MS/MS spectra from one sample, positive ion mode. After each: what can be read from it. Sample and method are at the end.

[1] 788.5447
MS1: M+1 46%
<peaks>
(184.0736,999) = C5H15NO4P+
(89.0605,98)
(214.8695,73)
(509.3646,63)
(601.5003,62)
(214.8964,55)
(86.0970,54) = C5H12N+
(133.0865,48)
(508.3576,47) = C29H51NO4P+
(600.4968,34)
(320.2570,32)
(71.0861,32)
(321.2621,28)
(59.0499,28)
(60.9558,27)
(125.0003,23)
(57.0707,21)
(60.9588,20)
</peaks>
Likely formula C42H78NO10P ([M+H]+, ion C42H79NO10P+). RT 6.3 min.

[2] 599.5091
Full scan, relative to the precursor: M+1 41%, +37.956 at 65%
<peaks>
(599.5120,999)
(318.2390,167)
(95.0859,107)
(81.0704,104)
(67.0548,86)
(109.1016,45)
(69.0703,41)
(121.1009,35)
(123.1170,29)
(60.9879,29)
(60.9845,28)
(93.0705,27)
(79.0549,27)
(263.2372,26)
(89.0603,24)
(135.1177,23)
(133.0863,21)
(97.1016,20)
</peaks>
Fragments with one fitting formula: 135.1177 C10H15+, 133.0863 C6H13O3+, 123.1170 C9H15+, 121.1009 C9H13+, 109.1016 C8H13+, 97.1016 C7H13+, 95.0859 C7H11+, 93.0705 C7H9+, 89.0603 C4H9O2+, 81.0704 C6H9+, 79.0549 C6H7+, 69.0703 C5H9+, 67.0548 C5H7+. No confident formula. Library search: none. RT 6.3 min.

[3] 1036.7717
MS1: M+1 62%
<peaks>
(89.0602,999) = C4H9O2+
(214.7765,401)
(133.0860,386) = C6H13O3+
(214.8032,273)
(87.0445,201) = C4H7O2+
(302.2097,130)
(85.1016,121) = C6H13+
(117.0913,94) = C6H13O2+
(177.1119,91) = C8H17O4+
(969.8670,79)
(364.8322,72)
(413.3723,70)
(304.9017,68)
(326.3535,63)
(257.9476,60)
</peaks>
Likely formula C52H106O18 ([M+NH4]+, ion C52H110NO18+). RT 6.3 min.
Candidates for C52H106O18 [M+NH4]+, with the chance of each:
  CCCCCCCCCCCCCCCCCCOCCOCCOCCOCCOCCOCCOCCOCCOCCOCCOCCOCCOCCOCCOCCOCCOCCO (0.48)
  none of these (0.52)

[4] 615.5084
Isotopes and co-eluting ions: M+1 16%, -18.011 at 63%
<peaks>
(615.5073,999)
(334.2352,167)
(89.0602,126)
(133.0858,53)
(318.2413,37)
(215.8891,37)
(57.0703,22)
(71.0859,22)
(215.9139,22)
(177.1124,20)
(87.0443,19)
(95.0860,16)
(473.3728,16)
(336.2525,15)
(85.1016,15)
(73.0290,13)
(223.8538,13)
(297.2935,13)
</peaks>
Fragments with one fitting formula: 95.0860 C7H11+, 89.0602 C4H9O2+, 87.0443 C4H7O2+, 85.1016 C6H13+, 73.0290 C3H5O2+, 71.0859 C5H11+, 57.0703 C4H9+. No confident formula. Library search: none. RT 6.3 min.

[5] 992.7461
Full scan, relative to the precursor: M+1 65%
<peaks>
(89.0602,999) = C4H9O2+
(133.0860,401) = C6H13O3+
(217.2248,241)
(71.0861,214) = C5H11+
(87.0448,155) = C4H7O2+
(85.1017,140) = C6H13+
(177.1130,125) = C8H17O4+
(117.0920,104) = C6H13O2+
(302.6911,88)
(73.0652,88) = C4H9O+
(97.1015,77) = C7H13+
(334.2404,75) = C20H32NO3+
(86.9783,68)
(339.0107,63)
(83.0863,61) = C6H11+
(249.0769,61) = C13H13O5+
(139.0930,59)
</peaks>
Likely formula C50H102O17 ([M+NH4]+, ion C50H106NO17+). RT 6.4 min.
Candidates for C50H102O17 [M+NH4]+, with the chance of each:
  CCCCCCCCCCCCCCCCCCOCCOCCOCCOCCOCCOCCOCCOCCOCCOCCOCCOCCOCCOCCOCCOCCO (0.52)
  CC(C)CCCCCCCCCCCCCCCOCCOCCOCCOCCOCCOCCOCCOCCOCCOCCOCCOCCOCCOCCOCCOCCO (0.04)
  none of these (0.44)

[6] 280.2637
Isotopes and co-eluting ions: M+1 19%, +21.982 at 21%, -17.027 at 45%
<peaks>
(280.2635,999) = C18H34NO+ precursor
(263.2370,576) = C18H31O+
(245.2263,573) = C18H29+
(95.0860,508) = C7H11+
(81.0704,426) = C6H9+
(109.1014,335) = C8H13+
(83.0861,265) = C6H11+
(69.0705,264) = C5H9+
(123.1171,226) = C9H15+
(97.1017,204) = C7H13+
(67.0548,200) = C5H7+
(214.9435,181)
(133.1012,176) = C10H13+
(121.1013,175) = C9H13+
(161.1326,163)
(57.0706,152) = C4H9+
(135.1170,133) = C10H15+
(163.1482,133) = C12H19+
</peaks>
Composition C18H34NO+; not identified further. RT 6.4 min.

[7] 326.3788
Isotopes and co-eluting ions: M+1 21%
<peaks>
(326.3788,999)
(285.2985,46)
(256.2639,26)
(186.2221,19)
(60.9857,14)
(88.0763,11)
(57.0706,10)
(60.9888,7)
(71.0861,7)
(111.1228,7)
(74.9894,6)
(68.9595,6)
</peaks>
Best ion formula, uncertain: C22H48N+. RT 6.4 min.

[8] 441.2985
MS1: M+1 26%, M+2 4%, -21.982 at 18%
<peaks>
(441.2970,999) = C26H42NaO4+ precursor
(315.1567,66) = C17H24NaO4+
(88.1125,33)
(171.0065,32)
(342.7968,31)
(83.0860,30) = C6H11+
(119.0854,27) = C9H11+
(259.2422,27) = C19H31+
(87.9546,26)
(67.0546,26) = C5H7+
(52.9010,24)
</peaks>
Best ion formula, uncertain: C26H42NaO4+. RT 6.4 min.
Candidates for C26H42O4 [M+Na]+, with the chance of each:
  Diisononyl phthalate, CC(C)CCCCCCOC(=O)c1ccccc1C(=O)OCCCCCCC(C)C (0.49)
  none of these (0.51)

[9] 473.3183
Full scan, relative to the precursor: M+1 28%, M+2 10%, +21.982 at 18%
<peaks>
(361.1926,999) = C21H30O3P+
(305.1299,325) = C17H22O3P+
(417.2549,261) = C25H38O3P+
(249.0681,43) = C13H14O3P+
(57.0705,28)
</peaks>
Best ion formula, uncertain: C29H46O3P+. Likely class: Benzene and substituted derivatives. RT 6.6 min.
Candidates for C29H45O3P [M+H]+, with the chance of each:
  CC(C)(C)c1ccc(OP(C)(=O)Oc2ccc(C(C)(C)C)cc2C(C)(C)C)c(C(C)(C)C)c1 (0.30)
  bis(2,4-ditert-butylphenyl) methyl phosphite, COP(Oc1ccc(C(C)(C)C)cc1C(C)(C)C)Oc1ccc(C(C)(C)C)cc1C(C)(C)C (0.11)
  Cc1cc(C(C)(C)C)c(OP(O)Oc2ccc(C(C)(C)C)cc2C(C)(C)C)c(C(C)(C)C)c1 (0.04)
  Cc1cc(C(C)(C)C)cc(C(C)(C)C)c1OP(O)Oc1ccc(C(C)(C)C)cc1C(C)(C)C (0.03)
  none of these (0.52)

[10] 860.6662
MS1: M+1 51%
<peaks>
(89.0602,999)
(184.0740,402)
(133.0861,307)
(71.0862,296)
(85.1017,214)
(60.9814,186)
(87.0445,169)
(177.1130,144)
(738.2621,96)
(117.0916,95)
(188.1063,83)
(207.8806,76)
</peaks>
Fragments with one fitting formula: 117.0916 C6H13O2+, 89.0602 C4H9O2+, 87.0445 C4H7O2+, 85.1017 C6H13+, 71.0862 C5H11+. No confident formula. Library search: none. RT 6.6 min.

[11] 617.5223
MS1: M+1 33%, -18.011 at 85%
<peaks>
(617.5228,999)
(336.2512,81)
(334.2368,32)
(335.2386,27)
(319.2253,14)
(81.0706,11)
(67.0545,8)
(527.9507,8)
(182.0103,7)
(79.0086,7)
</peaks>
Fragments with one fitting formula: 81.0706 C6H9+, 67.0545 C5H7+. No confident formula. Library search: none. RT 6.6 min.

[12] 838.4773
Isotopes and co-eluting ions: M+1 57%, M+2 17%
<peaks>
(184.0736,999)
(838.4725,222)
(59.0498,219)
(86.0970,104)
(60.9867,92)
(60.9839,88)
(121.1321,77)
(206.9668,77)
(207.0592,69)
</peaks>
Fragments with one fitting formula: 86.0970 C5H12N+, 59.0498 C3H7O+. No confident formula. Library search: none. RT 6.6 min.

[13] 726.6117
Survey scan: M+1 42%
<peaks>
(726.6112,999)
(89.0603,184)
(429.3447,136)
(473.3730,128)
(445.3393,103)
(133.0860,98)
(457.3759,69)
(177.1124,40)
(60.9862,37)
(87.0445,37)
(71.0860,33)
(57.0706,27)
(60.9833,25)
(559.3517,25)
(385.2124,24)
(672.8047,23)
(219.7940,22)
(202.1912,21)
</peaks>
Fragments with one fitting formula: 89.0603 C4H9O2+, 87.0445 C4H7O2+, 71.0860 C5H11+, 57.0706 C4H9+. No confident formula. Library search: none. RT 6.6 min.

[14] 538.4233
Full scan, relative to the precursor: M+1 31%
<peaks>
(104.1073,999) = C5H14NO+
(538.4238,228) = C28H61NO6P+ precursor
(184.0735,166) = C5H15NO4P+
(86.0970,78) = C5H12N+
(216.8346,51)
(124.9999,46) = C2H6O4P+
(60.0814,39)
</peaks>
Likely formula C28H60NO6P ([M+H]+, ion C28H61NO6P+). RT 6.7 min.

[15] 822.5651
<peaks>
(184.0733,999) = C5H15NO4P+
(219.1740,192)
(368.1569,124)
(586.3209,81)
(325.1520,74)
(86.0969,63) = C5H12N+
(386.1673,62)
(164.0069,56)
(604.3324,39)
(282.1465,33)
(124.9998,29)
(270.1810,27)
(241.1562,26)
(60.9862,25)
(102.1284,24)
(766.4415,23)
</peaks>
Best ion formula, uncertain: C46H81NO9P+. The spectrum may be mixed. RT 6.7 min.

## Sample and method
Source: Mus musculus
Instrument: Thermo Q Exactive HF-X Orbitrap
Material: liver
Method: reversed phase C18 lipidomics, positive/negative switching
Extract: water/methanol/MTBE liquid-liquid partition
Strain: C57BL/6J
Genotype: wild type
Sample metadata: chromatography: Reversed phase; Acquity BEH C18 (100 x 2.1mm, 1.7um)
Project: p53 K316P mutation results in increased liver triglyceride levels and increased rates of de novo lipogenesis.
